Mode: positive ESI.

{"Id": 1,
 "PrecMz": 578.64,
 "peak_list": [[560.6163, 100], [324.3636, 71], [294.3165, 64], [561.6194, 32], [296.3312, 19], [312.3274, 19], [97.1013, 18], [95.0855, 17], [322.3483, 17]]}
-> Low-mass fragments fit 97.1013 C7H13+, 95.0855 C7H11+. Formula: undetermined. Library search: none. It comes off at 4178 s.

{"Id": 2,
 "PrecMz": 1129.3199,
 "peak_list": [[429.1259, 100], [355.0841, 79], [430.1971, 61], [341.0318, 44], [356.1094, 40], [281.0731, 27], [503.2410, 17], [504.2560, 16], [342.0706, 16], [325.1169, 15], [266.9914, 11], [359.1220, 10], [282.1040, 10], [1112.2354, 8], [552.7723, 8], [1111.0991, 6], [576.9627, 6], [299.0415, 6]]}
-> Likely siloxane background ion. This scan alone may not settle the call. Estimated probability 0.93. It comes off at 4194 s.

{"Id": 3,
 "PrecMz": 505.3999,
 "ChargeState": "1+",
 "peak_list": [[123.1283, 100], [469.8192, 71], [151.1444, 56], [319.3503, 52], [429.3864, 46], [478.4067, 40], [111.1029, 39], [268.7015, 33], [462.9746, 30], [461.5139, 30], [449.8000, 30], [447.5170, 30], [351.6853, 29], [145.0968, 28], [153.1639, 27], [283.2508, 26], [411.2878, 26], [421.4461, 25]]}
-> Low-mass fragments fit 153.1639 C11H21+, 145.0968 C6H13N2O2+. Formula: undetermined. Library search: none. It comes off at 4230 s.

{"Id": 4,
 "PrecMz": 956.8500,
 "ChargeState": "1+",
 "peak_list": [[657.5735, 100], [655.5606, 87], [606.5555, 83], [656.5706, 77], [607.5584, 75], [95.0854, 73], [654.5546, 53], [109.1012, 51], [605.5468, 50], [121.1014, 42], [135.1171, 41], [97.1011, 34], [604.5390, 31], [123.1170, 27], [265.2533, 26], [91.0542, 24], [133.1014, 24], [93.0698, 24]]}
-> Low-mass fragments fit 135.1171 C10H15+, 133.1014 C10H13+, 123.1170 C9H15+, 121.1014 C9H13+, 109.1012 C8H13+, 97.1011 C7H13+, 95.0854 C7H11+, 93.0698 C7H9+, 91.0542 C7H7+. Commonly read as 91.0542 (benzyl or tropylium), though other structures fit. Formula: undetermined. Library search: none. It comes off at 4354 s.

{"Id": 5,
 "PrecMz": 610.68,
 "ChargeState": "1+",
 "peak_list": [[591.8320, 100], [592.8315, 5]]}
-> Likely inorganic or metal-containing ion. This scan alone may not settle the call. Estimated probability 0.69. It comes off at 4369 s.

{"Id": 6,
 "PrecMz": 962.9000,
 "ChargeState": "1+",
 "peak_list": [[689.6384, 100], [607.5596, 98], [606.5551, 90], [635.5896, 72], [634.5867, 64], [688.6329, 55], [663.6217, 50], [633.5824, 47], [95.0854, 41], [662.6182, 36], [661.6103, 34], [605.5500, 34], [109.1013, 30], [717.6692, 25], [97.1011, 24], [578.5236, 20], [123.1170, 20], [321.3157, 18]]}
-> The ion is C61H118NO6+. What was isolated is the M+2 isotope of that ion. It comes off at 4435 s.

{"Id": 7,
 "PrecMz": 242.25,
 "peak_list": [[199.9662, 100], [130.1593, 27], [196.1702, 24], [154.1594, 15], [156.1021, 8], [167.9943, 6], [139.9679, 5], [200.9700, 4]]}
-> Low-mass fragments fit 154.1594 C10H20N+, 130.1593 C8H20N+. Formula: undetermined. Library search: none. It comes off at 4763 s.

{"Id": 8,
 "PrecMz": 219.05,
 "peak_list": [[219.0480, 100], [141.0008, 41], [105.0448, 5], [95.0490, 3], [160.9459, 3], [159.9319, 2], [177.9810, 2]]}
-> Low-mass fragments fit 105.0448 C6H5N2+. Formula: undetermined. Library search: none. It comes off at 4901 s.

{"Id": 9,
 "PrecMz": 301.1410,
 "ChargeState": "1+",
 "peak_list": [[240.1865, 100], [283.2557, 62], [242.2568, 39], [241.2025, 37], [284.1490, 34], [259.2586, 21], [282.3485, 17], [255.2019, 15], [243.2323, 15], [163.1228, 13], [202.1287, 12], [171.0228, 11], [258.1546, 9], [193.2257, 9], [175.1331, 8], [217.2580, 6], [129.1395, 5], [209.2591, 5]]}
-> Low-mass fragments fit 163.1228 C10H15N2+, 129.1395 C7H17N2+. Formula: undetermined. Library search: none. It comes off at 5023 s.

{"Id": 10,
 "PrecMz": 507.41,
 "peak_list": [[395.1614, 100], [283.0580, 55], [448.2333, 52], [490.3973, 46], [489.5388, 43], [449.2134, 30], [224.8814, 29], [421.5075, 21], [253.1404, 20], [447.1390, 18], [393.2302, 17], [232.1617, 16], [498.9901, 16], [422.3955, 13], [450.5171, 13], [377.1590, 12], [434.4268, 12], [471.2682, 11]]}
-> Formula: undetermined. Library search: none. It comes off at 5075 s.

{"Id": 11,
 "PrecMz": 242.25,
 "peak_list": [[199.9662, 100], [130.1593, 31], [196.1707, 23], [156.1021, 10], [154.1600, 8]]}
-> Low-mass fragments fit 154.1600 C10H20N+, 130.1593 C8H20N+. Formula: undetermined. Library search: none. It comes off at 5080 s.

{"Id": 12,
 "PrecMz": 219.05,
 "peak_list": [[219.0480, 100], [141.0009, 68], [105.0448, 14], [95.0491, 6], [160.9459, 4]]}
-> Low-mass fragments fit 105.0448 C6H5N2+. Formula: undetermined. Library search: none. It comes off at 5106 s.

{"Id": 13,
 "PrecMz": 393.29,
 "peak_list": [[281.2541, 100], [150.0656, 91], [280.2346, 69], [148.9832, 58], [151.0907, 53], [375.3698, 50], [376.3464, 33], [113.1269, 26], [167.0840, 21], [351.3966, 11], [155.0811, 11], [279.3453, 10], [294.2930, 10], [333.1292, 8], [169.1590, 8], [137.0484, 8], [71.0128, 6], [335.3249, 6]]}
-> Low-mass fragments fit 169.1590 C11H21O+, 71.0128 C3H3O2+. Formula: undetermined. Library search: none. It comes off at 5108 s.

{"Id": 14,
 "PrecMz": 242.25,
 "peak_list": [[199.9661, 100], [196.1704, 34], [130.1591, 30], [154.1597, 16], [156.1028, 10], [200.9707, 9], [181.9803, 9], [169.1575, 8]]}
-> Low-mass fragments fit 154.1597 C10H20N+. Formula: undetermined. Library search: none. It comes off at 5142 s.

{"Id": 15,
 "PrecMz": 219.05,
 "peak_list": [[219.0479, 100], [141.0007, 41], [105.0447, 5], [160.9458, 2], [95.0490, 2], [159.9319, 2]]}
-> Low-mass fragments fit 105.0447 C6H5N2+. Formula: undetermined. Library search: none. It comes off at 5170 s.

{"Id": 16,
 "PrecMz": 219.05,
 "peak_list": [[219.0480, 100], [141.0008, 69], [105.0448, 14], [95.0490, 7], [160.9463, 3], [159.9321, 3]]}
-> Low-mass fragments fit 105.0448 C6H5N2+. Formula: undetermined. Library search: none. It comes off at 5232 s.

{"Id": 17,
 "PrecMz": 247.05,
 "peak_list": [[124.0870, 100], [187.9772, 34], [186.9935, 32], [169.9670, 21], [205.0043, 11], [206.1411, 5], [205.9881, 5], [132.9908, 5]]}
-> Low-mass fragments fit 124.0870 C6H10N3+. Formula: undetermined. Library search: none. It comes off at 5265 s.

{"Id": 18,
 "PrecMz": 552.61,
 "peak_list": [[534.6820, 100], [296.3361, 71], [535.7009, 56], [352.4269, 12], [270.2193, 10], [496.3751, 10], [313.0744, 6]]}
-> Likely inorganic or metal-containing ion. Estimated probability 0.80. It comes off at 5334 s.

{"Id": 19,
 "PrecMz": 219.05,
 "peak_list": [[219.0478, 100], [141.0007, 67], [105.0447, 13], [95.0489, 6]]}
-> Low-mass fragments fit 105.0447 C6H5N2+. Formula: undetermined. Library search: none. It comes off at 5359 s.

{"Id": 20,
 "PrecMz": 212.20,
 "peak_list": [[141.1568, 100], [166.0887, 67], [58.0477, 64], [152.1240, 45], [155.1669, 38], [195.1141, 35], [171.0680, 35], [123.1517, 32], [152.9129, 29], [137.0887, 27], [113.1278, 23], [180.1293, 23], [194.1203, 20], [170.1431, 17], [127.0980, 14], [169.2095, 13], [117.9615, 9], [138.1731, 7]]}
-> Formula: undetermined. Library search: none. It comes off at 5367 s.

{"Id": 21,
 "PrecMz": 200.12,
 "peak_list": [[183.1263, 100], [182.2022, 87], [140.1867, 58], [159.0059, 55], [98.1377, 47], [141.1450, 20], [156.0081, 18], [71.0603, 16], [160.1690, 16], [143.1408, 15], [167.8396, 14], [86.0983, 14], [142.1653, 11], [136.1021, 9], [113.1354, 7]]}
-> Low-mass fragments fit 71.0603 C3H7N2+. Formula: undetermined. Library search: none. It comes off at 5400 s.

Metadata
Sample origin: Homo sapiens
Instrument: LTQ Orbitrap Velos
Run details: material: primary human microvascular endothelial cells; time: 36 h; treatment: mock infection; method: lipidomics, positive mode, HSS T3 column, LTQ Orbitrap Velos; extract: MPLEx chloroform phase (lipids)
Study: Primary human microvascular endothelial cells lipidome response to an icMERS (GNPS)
